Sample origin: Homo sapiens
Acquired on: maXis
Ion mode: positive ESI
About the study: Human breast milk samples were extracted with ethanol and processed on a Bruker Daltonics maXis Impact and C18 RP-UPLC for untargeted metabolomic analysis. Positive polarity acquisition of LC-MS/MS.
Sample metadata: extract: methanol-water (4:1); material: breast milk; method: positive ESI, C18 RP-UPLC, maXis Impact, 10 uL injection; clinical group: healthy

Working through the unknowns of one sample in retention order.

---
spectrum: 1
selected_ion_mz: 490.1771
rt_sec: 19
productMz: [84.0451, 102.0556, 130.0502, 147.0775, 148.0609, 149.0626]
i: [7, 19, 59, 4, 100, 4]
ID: Reads as magnesium adduct ion (MgC17H30N4O11+). Confidence 0.56.

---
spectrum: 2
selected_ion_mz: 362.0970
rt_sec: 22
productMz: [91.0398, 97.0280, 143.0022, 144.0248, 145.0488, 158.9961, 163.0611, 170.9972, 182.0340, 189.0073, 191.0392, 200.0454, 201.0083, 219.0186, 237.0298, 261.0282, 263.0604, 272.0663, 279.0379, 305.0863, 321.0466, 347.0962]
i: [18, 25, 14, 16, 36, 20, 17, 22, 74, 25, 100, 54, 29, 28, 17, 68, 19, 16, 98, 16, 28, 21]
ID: Losses from the precursor: C6H10O5 to 200.0454, C6H12O6 to 182.0340. Low-mass fragments fit 91.0398 C3H7O3+. No confident formula. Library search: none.

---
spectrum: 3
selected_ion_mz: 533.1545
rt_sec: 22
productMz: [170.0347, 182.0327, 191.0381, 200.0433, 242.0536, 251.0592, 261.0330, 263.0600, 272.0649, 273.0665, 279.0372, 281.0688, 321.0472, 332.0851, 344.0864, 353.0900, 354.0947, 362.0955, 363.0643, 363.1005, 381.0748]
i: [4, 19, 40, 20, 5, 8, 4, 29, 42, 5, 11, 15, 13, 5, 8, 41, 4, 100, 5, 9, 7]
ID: Losses from the precursor: C6H12O6 to 353.0900. Formula candidates: C20H29N4O11S+ 0.12. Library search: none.

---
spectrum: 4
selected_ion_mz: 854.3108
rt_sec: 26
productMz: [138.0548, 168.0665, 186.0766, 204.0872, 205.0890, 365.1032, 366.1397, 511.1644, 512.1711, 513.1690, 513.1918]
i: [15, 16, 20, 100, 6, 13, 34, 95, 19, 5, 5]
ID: Likely Glycan LNFP I, CC(=O)NC1C(OC2C(O)C(CO)OC(OC3C(CO)OC(O)C(O)C3O)C2O)OC(CO)C(O)C1OC1OC(CO)C(O)C(O)C1OC1OC(C)C(O)C(O)C1O or a close isomer (C32H55NO25, [M+H]+). This scan alone may not settle the call. Confidence 0.78.
Annotated peaks: 138.0548 C7H8NO2+; 168.0665 C8H10NO3+; 186.0766 C8H12NO4+; 204.0872 C8H14NO5+; 365.1032 C21H17O6+; 366.1397 C14H24NO10+; 511.1644 C20H31O15+
Chance of each structure for C32H55NO25 [M+H]+: CC(=O)NC1C(OC2C(CO)OC(OC3C(CO)OC(O)C(O)C3O)C(O)C2O)OC(CO)C(OC2OC(CO)C(O)C(O)C2O)C1OC1OC(C)C(O)C(O)C1O 4%; Glycan LNFP III, CC(=O)NC1C(OC2C(O)C(CO)OC(OC3C(CO)OC(O)C(O)C3O)C2O)OC(CO)C(OC2OC(CO)C(O)C(O)C2O)C1OC1OC(C)C(O)C(O)C1O 4%; Glycan LNFP I, CC(=O)NC1C(OC2C(O)C(CO)OC(OC3C(CO)OC(O)C(O)C3O)C2O)OC(CO)C(O)C1OC1OC(CO)C(O)C(O)C1OC1OC(C)C(O)C(O)C1O 3%; Lacto-N-fucopentaose-2, CC(=O)NC1C(OC2C(O)C(CO)OC(OC(C(O)CO)C(O)C(O)C=O)C2O)OC(CO)C(OC2OC(C)C(O)C(O)C2O)C1OC1OC(CO)C(O)C(O)C1O 3%; CC(=O)NC1C(OC2C(O)C(CO)OC(OC3C(CO)OC(O)C(O)C3O)C2O)OC(CO)C(OC2OC(C)C(O)C(O)C2O)C1OC1OC(CO)C(O)C(O)C1O 3%; none of these 83%

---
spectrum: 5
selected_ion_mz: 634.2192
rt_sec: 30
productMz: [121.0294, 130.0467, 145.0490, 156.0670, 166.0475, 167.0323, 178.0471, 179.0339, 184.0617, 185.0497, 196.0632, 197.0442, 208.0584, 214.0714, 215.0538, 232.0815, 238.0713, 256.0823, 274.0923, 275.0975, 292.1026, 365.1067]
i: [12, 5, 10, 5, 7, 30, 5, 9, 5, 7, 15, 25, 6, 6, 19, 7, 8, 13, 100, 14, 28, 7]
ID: Tentatively Glycan 3'-Sialyllactose, CC(=O)NC1C(O)CC(OC2C(O)C(CO)OC(OC3C(CO)OC(O)C(O)C3O)C2O)(C(=O)O)OC1C(O)C(O)CO or a related isomer (C23H39NO19, [M+H]+). Confidence 0.51.
Annotated peaks: 121.0294 C7H5O2+; 145.0490 C6H9O4+; 179.0339 C9H7O4+; 184.0617 C8H10NO4+; 197.0442 C9H9O5+; 214.0714 C9H12NO5+; 232.0815 C9H14NO6+; 238.0713 C11H12NO5+; 256.0823 C11H14NO6+; 274.0923 C11H16NO7+; 292.1026 C11H18NO8+; 365.1067 C14H21O11+
Chance of each structure for C23H39NO19 [M+H]+: Glycan 3'-Sialyllactose, CC(=O)NC1C(O)CC(OC2C(O)C(CO)OC(OC3C(CO)OC(O)C(O)C3O)C2O)(C(=O)O)OC1C(O)C(O)CO 51%; Glycan 6'-Sialyllactose, CC(=O)NC1C(O)CC(OCC2OC(OC3C(CO)OC(O)C(O)C3O)C(O)C(O)C2O)(C(=O)O)OC1C(O)C(O)CO 13%; 3'-Sialyllactose, CC(=O)NC1C(O)CC(OC2C(O)C(CO)OC(OC(C(O)CO)C(O)C(O)C=O)C2O)(C(=O)O)OC1C(O)C(O)CO 12%; CC(=O)NC1C(O)CC(OCC2OC(OC(C(O)CO)C(O)C(O)C=O)C(O)C(O)C2O)(C(=O)O)OC1C(O)C(O)CO 6%; CC(=O)NC1C(O)CC(OCC2OC(O)C(O)C(O)C2OC2OC(CO)C(O)C(O)C2O)(C(=O)O)OC1C(O)C(O)CO 3%; none of these 15%

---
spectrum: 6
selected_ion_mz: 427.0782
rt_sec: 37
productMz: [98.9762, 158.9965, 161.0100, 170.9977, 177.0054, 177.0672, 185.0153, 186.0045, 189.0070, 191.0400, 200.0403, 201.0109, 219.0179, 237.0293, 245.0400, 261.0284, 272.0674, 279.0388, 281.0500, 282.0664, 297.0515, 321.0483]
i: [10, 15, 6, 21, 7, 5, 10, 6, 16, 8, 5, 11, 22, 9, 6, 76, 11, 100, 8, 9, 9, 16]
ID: Formula candidates: C12H21N4O9P2+ 0.29. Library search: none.

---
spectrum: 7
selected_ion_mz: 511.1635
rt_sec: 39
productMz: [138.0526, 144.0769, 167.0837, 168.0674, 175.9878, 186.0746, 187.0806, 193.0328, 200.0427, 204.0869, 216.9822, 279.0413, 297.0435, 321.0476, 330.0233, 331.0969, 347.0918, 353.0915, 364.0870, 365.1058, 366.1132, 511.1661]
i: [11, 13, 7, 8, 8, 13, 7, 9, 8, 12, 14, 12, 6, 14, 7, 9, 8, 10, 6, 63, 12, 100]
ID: The ion is C18H32NaO15+. This scan alone may not settle the call. Confidence 0.93.
Annotated peaks: 193.0328 C4H10NaO7+; 216.9822 C3H5O11+; 297.0435 C7H14NaO11+; 353.0915 C9H21O14+; 365.1058 C12H22NaO11+; 511.1661 C18H32NaO15+ (precursor)

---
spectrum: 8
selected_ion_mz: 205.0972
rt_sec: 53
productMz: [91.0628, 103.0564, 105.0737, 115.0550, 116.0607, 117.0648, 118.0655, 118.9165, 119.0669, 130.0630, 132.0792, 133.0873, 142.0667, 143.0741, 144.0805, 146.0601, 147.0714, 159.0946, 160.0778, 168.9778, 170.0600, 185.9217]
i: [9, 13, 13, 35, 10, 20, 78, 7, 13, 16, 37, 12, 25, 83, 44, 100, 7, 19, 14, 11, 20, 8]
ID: Likely formula C11H12N2O2 ([M+H]+, ion C11H13N2O2+). This scan alone may not settle the call. Confidence 0.92.
Annotated peaks: 115.0550 C9H7+ (C2H6N2O2 lost); 118.0655 C8H8N+ (C3H5NO2 lost); 143.0741 C10H9N+•; 144.0805 C10H10N+ (CH3NO2 lost); 146.0601 C9H8NO+ (C2H5NO lost); 170.0600 C11H8NO+ (H2O + NH3 lost)
Chance of each structure for C11H12N2O2 [M+H]+: Tryptophan, NC(Cc1c[nH]c2ccccc12)C(=O)O 30%; none of these 70%

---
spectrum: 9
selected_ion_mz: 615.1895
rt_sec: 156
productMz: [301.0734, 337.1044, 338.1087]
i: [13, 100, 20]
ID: No confident formula. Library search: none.

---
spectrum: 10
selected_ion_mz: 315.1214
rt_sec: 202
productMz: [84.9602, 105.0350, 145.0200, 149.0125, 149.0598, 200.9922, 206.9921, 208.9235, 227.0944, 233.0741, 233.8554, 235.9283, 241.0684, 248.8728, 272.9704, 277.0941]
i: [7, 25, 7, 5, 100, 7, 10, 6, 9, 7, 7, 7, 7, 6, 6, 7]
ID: Tentatively Diethylene glycol dibenzoate, O=C(OCCOCCOC(=O)c1ccccc1)c1ccccc1 (C18H18O5, [M+H]+). Confidence 0.70.
Annotated peaks: 149.0598 C9H9O2+
Chance of each structure for C18H18O5 [M+H]+: Diethylene glycol dibenzoate, O=C(OCCOCCOC(=O)c1ccccc1)c1ccccc1 70%; none of these 30%

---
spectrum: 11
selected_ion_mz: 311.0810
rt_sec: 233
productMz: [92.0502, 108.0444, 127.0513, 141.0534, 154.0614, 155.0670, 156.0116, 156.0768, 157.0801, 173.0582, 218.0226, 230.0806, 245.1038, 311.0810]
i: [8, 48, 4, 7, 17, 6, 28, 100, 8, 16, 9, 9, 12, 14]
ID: [M+H]+ of C12H14N4O4S, probably Sulfadimethoxine, COc1cc(NS(=O)(=O)c2ccc(N)cc2)nc(OC)n1. Class: Benzene and substituted derivatives. Confidence 0.78.
Annotated peaks: 92.0502 C6H6N+ (piece *c1ccc(N)cc1); 108.0444 C6H6NO+; 127.0513 C5H7N2O2+; 154.0614 C6H8N3O2+ (piece *Nc1cc(OC)nc(OC)n1); 156.0116 C6H6NO2S+ (piece *S(=O)(=O)c1ccc(N)cc1); 156.0768 C6H10N3O2+ (piece *Nc1cc(OC)nc(OC)n1); 173.0582 C9H7N3O+•; 218.0226 C6H8N3O4S+ (piece *S(=O)(=O)Nc1cc(OC)nc(OC)n1); 245.1038 C12H13N4O2+ (H2O2S lost); 311.0810 C12H15N4O4S+ (precursor)
Chance of each structure for C12H14N4O4S [M+H]+: Sulfadimethoxine, COc1cc(NS(=O)(=O)c2ccc(N)cc2)nc(OC)n1 78%; sulphamoprine, COc1cc(OC)nc(NS(=O)(=O)c2ccc(N)cc2)n1 9%; Sulfadoxine, COc1ncnc(NS(=O)(=O)c2ccc(N)cc2)c1OC 5%; none of these 8%

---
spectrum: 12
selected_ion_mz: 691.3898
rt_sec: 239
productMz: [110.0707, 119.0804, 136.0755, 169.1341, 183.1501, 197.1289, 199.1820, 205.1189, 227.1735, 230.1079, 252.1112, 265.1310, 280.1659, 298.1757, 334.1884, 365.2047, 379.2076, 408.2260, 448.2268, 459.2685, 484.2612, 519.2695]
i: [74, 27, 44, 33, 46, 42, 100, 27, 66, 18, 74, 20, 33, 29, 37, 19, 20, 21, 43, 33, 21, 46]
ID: Low-mass fragments fit 169.1341 C9H17N2O+, 110.0707 C5H8N3+. No confident formula. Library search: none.

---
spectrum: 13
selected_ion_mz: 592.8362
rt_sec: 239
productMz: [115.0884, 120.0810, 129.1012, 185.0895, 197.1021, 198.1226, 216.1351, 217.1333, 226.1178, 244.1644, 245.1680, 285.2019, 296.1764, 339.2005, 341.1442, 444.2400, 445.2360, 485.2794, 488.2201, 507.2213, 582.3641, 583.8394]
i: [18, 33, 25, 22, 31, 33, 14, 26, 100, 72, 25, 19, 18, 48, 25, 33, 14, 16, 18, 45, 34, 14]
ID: Low-mass fragments fit 120.0810 C8H10N+. No confident formula. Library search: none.

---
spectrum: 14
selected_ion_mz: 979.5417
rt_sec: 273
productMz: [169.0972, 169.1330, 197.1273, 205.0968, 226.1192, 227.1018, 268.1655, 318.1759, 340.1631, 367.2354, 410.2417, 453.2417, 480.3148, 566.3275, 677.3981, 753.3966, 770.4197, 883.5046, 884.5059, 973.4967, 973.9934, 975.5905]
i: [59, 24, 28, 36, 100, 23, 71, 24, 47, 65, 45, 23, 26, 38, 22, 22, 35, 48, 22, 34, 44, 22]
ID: No confident formula. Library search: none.

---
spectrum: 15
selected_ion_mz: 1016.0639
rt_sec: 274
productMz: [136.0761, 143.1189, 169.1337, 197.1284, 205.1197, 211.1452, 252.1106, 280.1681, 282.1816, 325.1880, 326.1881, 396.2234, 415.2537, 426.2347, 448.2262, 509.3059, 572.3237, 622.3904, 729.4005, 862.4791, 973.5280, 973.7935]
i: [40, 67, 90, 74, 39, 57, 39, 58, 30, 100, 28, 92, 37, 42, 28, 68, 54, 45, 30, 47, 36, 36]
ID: Low-mass fragments fit 143.1189 C7H15N2O+, 136.0761 C8H10NO+. No confident formula. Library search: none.

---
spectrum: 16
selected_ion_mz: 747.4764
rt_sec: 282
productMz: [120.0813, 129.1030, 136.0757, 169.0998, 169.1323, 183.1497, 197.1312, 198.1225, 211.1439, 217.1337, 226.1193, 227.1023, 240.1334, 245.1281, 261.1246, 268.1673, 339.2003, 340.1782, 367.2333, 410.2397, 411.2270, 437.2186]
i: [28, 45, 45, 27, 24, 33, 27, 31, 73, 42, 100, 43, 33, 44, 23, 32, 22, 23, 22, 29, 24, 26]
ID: Low-mass fragments fit 129.1030 C6H13N2O+, 120.0813 C8H10N+. No confident formula. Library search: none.

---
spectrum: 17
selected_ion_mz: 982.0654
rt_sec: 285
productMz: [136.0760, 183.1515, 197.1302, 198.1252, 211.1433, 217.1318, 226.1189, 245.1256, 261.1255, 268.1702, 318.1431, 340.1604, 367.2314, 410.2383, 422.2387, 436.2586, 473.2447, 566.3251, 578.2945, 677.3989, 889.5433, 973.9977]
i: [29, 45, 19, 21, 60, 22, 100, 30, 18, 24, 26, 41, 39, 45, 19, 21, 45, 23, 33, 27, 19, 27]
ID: Low-mass fragments fit 136.0760 C8H10NO+. No confident formula. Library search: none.

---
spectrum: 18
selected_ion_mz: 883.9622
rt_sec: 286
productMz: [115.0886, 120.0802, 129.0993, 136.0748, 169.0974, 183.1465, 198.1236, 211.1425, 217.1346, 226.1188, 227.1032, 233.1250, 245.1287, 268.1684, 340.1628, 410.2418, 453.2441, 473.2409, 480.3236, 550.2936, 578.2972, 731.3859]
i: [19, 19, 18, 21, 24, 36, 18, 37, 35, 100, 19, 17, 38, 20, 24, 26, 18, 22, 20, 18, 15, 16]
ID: Low-mass fragments fit 169.0974 C8H13N2O2+, 120.0802 C8H10N+. No confident formula. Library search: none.

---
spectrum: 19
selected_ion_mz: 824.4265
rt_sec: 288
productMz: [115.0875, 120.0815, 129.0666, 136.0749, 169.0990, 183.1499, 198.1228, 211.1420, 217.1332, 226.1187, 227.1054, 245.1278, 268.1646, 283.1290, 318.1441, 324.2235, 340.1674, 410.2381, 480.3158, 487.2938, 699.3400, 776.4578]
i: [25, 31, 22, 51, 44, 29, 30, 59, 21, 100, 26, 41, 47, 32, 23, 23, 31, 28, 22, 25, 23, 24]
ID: Low-mass fragments fit 120.0815 C8H10N+, 115.0875 C5H11N2O+. No confident formula. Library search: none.

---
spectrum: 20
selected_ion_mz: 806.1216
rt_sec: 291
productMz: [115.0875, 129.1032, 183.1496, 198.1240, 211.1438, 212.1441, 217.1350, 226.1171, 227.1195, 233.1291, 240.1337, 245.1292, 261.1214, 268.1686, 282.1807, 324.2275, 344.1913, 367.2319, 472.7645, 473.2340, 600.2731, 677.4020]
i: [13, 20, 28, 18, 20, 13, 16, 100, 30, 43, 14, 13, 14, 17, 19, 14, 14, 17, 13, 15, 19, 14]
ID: Low-mass fragments fit 129.1032 C6H13N2O+, 115.0875 C5H11N2O+. No confident formula. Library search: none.

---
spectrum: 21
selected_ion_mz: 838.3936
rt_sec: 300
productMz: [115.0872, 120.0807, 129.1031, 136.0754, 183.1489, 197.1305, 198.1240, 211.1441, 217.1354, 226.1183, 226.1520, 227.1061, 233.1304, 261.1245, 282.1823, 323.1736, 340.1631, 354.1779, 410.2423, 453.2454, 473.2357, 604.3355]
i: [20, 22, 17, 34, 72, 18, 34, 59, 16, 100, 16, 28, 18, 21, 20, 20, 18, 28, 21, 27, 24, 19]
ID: Low-mass fragments fit 129.1031 C6H13N2O+, 120.0807 C8H10N+, 115.0872 C5H11N2O+. No confident formula. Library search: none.

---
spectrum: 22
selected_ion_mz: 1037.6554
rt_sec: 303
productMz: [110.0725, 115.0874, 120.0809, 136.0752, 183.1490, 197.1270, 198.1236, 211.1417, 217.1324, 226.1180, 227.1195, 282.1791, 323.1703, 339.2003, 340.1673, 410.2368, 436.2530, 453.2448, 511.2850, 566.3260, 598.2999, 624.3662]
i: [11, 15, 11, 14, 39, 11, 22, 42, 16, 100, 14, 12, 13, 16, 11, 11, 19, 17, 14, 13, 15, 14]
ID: Low-mass fragments fit 120.0809 C8H10N+, 115.0874 C5H11N2O+. No confident formula. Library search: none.
